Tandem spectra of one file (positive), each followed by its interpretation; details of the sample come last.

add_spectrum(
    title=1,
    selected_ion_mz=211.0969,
    peaks=[(77.041, 64), (95.050, 119, "C6H7O+"), (105.034, 1000, "C7H5O+ benzoyl"), (106.038, 48), (149.060, 487, "C9H9O2+ (*CCOC(=O)c1ccccc1)"), (150.065, 31)]
)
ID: Likely 2-(2-Hydroxyethoxy)ethyl benzoate, O=C(OCCOCCO)c1ccccc1 (C11H14O4, [M+H]+). Eluted at 4.1 min.
Possible structures for C11H14O4 [M+H]+ (probability): 2-(2-Hydroxyethoxy)ethyl benzoate, O=C(OCCOCCO)c1ccccc1 75%; not listed 25%

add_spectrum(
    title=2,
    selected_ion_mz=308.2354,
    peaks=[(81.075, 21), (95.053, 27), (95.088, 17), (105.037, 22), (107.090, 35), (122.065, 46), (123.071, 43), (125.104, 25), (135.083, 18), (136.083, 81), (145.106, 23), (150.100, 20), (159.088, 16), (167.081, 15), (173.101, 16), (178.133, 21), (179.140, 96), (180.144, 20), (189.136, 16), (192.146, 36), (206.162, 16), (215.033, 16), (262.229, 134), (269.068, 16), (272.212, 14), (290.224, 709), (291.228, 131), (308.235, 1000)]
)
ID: Candidate ion formulas, none certain: C17H30N3O2+ (30% of fragment height). Neutral losses: H2O to 290.224, CH2O2 to 262.229. Eluted at 4.3 min.

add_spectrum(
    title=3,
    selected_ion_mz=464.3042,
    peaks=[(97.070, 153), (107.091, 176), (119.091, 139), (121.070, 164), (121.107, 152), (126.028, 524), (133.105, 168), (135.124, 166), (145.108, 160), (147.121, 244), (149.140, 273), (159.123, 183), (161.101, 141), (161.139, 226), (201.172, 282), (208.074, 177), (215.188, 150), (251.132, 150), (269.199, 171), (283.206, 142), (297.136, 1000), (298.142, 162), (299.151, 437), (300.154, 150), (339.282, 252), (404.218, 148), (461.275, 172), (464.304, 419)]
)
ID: Best ion formula, uncertain: C26H42NO6+. A better scan would help confirm this. Eluted at 4.3 min.

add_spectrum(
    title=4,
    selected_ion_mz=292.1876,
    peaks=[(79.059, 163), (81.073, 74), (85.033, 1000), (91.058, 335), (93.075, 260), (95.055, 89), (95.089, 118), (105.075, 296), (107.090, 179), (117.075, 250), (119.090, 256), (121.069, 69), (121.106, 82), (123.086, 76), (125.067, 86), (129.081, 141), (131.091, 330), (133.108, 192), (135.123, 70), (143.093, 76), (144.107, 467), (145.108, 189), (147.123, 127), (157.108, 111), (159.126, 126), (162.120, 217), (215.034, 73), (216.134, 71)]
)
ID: By mass alone: 157.108 C6H13N4O+, 145.108 C5H13N4O+. Eluted at 4.3 min.

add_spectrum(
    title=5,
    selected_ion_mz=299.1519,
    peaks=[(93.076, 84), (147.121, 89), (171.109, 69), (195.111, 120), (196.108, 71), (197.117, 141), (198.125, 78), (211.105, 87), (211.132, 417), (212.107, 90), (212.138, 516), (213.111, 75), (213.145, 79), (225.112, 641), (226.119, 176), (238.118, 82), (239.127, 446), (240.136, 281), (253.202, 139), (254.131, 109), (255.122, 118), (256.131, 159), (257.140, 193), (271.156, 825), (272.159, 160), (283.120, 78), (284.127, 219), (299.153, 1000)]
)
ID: Neutral losses: C2H2O to 257.140, CH3NO to 254.131. Eluted at 4.4 min.

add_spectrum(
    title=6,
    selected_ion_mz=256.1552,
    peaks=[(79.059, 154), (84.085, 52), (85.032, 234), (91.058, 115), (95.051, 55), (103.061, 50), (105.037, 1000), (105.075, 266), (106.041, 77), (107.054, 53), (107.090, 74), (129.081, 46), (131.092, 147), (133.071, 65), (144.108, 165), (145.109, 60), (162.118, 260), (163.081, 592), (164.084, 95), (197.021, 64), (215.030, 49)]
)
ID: Best ion formula, uncertain: C13H22NO4+. A better scan would help confirm this. Much of the strong signal is not assigned to this ion. Eluted at 4.4 min.

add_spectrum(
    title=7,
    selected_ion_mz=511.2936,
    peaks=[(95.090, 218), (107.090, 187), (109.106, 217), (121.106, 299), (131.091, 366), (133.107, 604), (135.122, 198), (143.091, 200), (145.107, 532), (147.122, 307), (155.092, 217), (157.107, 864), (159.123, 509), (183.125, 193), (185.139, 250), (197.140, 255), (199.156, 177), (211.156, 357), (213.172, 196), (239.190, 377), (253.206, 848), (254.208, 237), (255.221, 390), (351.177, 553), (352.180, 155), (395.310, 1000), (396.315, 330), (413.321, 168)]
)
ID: No confident match or formula. Eluted at 4.5 min.

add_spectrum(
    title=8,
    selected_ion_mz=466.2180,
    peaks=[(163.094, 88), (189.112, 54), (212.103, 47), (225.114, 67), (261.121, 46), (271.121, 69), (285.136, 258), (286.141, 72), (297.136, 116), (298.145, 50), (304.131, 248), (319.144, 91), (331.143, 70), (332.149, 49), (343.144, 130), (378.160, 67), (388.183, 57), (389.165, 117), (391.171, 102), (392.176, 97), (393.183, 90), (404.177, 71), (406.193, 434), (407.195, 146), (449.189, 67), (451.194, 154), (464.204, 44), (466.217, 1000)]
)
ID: Candidate ion formulas, none certain: C23H30F2N3O5+ (94% of fragment height). Eluted at 4.6 min.

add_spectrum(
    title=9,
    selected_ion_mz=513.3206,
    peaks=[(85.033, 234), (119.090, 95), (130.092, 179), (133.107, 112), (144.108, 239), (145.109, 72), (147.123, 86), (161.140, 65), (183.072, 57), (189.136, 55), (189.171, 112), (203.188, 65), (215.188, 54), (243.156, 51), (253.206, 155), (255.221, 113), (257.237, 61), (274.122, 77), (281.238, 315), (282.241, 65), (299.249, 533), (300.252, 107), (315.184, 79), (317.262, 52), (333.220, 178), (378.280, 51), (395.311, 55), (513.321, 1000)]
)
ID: By mass alone: 161.140 C6H17N4O+, 147.123 C5H15N4O+. Eluted at 4.6 min.

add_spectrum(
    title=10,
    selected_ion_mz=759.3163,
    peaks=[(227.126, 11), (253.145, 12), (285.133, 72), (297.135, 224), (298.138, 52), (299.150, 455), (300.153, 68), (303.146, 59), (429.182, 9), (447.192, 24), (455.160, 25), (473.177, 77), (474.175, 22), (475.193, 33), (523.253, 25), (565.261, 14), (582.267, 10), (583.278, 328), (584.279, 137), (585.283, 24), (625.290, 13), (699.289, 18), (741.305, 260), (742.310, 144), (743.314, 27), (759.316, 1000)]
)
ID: Candidate ion formulas, none certain: C38H51N2O12S+ (95% of fragment height); C41H47N2O12+ (100% of fragment height). Neutral losses: H2O to 741.305. Eluted at 4.8 min.

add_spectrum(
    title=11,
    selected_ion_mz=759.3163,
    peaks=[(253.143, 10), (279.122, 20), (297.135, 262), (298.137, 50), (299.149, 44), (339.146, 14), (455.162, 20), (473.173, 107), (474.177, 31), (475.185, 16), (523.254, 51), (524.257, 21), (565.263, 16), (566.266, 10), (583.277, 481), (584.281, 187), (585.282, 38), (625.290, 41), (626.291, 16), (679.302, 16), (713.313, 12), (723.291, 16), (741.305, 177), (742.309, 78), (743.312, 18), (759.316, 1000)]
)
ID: Candidate ion formulas, none certain: C41H47N2O12+ (97% of fragment height). Neutral losses: H2O to 741.305. Eluted at 4.8 min.

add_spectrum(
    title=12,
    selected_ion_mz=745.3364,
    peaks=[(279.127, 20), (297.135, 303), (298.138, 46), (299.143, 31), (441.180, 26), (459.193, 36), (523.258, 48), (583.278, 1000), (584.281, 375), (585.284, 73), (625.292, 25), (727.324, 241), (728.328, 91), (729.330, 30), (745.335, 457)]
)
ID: Candidate ion formulas, none certain: C42H53N2O6S2+ (92% of fragment height). Neutral losses: H2O to 727.324. Eluted at 4.9 min.

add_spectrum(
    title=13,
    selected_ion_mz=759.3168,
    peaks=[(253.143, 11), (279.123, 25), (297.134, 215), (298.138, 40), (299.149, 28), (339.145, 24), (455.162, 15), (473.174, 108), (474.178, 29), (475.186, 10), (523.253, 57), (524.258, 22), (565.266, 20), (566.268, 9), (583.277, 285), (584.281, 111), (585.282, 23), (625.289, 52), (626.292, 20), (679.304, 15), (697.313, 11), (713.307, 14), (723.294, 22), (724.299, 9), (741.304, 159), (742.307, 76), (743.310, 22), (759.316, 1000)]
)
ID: Candidate ion formulas, none certain: C38H51N2O12S+ (91% of fragment height); C41H47N2O12+ (94% of fragment height). Neutral losses: H2O to 741.304. Eluted at 4.9 min.

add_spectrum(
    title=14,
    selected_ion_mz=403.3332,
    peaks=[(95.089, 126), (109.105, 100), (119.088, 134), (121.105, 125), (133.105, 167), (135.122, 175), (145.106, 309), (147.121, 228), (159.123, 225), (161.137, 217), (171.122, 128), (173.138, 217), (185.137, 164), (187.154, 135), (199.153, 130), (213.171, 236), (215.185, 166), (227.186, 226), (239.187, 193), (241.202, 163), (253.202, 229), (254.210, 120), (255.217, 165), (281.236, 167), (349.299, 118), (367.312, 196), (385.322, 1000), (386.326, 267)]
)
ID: Neutral losses: H2O to 385.322, 2 H2O to 367.312. Eluted at 5.1 min.

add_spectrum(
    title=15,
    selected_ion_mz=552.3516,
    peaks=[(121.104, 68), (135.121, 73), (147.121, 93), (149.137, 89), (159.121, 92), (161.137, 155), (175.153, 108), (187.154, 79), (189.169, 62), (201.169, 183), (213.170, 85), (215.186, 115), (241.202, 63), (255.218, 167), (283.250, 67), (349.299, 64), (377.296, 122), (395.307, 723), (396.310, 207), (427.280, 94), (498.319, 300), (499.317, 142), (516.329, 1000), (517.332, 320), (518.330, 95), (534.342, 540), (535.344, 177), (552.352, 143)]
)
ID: Neutral losses: H2O to 534.342, 2 H2O to 516.329, 3 H2O to 498.319. Eluted at 5.2 min.

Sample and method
Species: Homo sapiens
MS platform: maXis
Preparation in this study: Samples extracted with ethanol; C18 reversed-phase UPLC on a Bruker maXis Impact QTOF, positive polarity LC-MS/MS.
Method: C18 RP-UPLC maXis Impact positive mode
Clinical group: healthy late preterm infant
Material: feces
